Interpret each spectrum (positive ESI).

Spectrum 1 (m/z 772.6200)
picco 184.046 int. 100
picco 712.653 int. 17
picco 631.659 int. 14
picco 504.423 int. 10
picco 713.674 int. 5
Tentative composition C44H87NO7P+. It comes off at 1362 s.

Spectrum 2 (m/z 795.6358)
picco 612.570 int. 100
picco 736.564 int. 34 <C41H80NNaO6P+ (loss of C3H9N)>
picco 613.575 int. 33
picco 146.982 int. 18 <C2H5NaO4P+>
picco 737.568 int. 12
Ion C44H89N2NaO6P+, likely [M+Na]+ of C44H89N2O6P; structure open. Likely class: Sphingolipids. It comes off at 1360 s.

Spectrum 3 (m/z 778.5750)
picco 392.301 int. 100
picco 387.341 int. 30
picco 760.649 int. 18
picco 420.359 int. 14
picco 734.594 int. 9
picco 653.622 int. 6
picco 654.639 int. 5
The ion is C45H81NO7P+. This scan alone may not settle the call. It comes off at 1346 s.

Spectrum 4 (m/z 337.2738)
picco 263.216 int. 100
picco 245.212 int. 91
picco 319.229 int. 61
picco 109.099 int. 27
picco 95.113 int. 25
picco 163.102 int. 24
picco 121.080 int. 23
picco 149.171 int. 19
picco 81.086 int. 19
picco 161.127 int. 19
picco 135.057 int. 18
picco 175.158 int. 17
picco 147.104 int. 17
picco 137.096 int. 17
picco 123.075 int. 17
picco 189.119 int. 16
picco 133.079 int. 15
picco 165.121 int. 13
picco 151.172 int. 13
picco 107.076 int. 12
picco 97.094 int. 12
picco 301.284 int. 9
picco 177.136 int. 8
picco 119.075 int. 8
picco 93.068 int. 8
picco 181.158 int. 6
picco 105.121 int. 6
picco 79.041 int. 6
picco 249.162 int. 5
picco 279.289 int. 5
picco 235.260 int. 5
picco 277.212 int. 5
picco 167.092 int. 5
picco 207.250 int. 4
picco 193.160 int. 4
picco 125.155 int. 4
Tentative composition C21H37O3+. It comes off at 1353 s.

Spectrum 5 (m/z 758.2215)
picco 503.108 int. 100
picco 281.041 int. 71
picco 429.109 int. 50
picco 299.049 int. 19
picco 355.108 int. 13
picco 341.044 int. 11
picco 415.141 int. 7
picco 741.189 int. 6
Likely siloxane background ion. This scan alone may not settle the call. It comes off at 1364 s.

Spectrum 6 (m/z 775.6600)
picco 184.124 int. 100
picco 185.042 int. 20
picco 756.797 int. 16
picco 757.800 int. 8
Tentative composition C44H90N2O6P+. The selected precursor is its M+2 isotope peak. It comes off at 1360 s.

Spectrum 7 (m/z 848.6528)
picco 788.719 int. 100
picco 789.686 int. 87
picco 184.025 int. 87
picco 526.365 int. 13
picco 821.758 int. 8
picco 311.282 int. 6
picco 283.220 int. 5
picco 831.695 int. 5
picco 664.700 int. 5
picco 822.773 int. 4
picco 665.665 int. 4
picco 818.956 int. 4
The ion is C50H91NO7P+. This scan alone may not settle the call. It comes off at 1371 s.

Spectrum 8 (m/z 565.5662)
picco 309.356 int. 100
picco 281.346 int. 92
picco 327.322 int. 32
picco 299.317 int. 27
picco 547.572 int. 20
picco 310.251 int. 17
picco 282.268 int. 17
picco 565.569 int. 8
The ion is C36H73N2O2+. This scan alone may not settle the call. Some main peaks are unassigned, so the spectrum may be mixed. It comes off at 1369 s.

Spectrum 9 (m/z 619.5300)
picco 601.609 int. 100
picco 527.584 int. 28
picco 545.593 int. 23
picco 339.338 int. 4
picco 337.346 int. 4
Likely inorganic or metal-containing ion. It comes off at 1352 s.

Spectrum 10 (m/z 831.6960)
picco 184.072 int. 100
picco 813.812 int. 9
Tentative composition C47H96N2O7P+. It comes off at 1352 s.

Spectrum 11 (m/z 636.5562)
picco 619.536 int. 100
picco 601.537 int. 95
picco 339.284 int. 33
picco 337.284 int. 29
The ion is C39H74NO5+. This scan alone may not settle the call. It comes off at 1348 s.

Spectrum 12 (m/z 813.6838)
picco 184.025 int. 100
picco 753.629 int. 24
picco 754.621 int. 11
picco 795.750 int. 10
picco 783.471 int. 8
Tentative composition C47H94N2O6P+. This scan alone may not settle the call. It comes off at 1359 s.

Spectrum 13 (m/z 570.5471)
picco 570.549 int. 100 <precursor>
picco 95.086 int. 24 <C7H11+>
picco 109.101 int. 16 <C8H13+>
picco 272.297 int. 15
picco 225.222 int. 15 <C15H29O+>
picco 135.117 int. 12 <C10H15+>
picco 121.101 int. 11 <C9H13+>
picco 123.117 int. 8 <C9H15+>
picco 254.287 int. 8
picco 97.101 int. 7 <C7H13+>
picco 149.133 int. 6 <C11H17+>
picco 111.118 int. 4 <C8H15+>
picco 137.133 int. 4 <C10H17+>
picco 93.070 int. 3 <C7H9+>
picco 107.086 int. 3 <C8H11+>
picco 96.092 int. 3
picco 299.259 int. 2 <C18H35O3+>
picco 172.208 int. 2
picco 207.211 int. 2 <C15H27+>
picco 158.192 int. 2
picco 151.149 int. 2 <C11H19+>
picco 163.149 int. 2 <C12H19+>
picco 110.108 int. 2
picco 125.133 int. 2 <C9H17+>
picco 139.112 int. 2 <C9H15O+>
picco 153.128 int. 1 <C10H17O+>
picco 103.139 int. 1
picco 111.081 int. 1 <C7H11O+>
picco 136.124 int. 1
picco 118.161 int. 1
picco 144.177 int. 1
picco 114.132 int. 1
picco 122.108 int. 1
picco 115.139 int. 1
Tentative composition C35H72NO4+. This scan alone may not settle the call. It comes off at 1361 s.

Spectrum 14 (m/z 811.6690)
picco 184.085 int. 100 <C8H12N2O3+•>
picco 751.712 int. 23
picco 793.795 int. 22
picco 752.690 int. 9
Probably SM 42:3;O2, C47H91N2O6P, as [M+H]+. This scan alone may not settle the call. It comes off at 1347 s.

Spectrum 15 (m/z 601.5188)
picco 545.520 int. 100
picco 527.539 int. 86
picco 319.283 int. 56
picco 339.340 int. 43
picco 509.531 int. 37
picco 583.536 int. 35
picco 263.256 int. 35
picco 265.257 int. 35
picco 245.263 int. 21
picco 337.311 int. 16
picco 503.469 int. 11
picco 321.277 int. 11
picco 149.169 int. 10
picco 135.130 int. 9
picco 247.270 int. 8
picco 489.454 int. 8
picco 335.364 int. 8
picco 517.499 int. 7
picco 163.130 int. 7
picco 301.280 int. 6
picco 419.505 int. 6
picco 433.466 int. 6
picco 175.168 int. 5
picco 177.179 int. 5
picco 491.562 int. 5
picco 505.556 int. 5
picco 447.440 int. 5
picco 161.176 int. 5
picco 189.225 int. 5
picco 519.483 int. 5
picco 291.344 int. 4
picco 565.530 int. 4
Tentative composition C39H69O4+. This scan alone may not settle the call. It comes off at 1350 s.

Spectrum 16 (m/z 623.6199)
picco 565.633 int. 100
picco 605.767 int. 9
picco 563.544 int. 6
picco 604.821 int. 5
Likely inorganic or metal-containing ion. This scan alone may not settle the call. It comes off at 1371 s.

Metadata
MS platform: LTQ Velos ETD
Sample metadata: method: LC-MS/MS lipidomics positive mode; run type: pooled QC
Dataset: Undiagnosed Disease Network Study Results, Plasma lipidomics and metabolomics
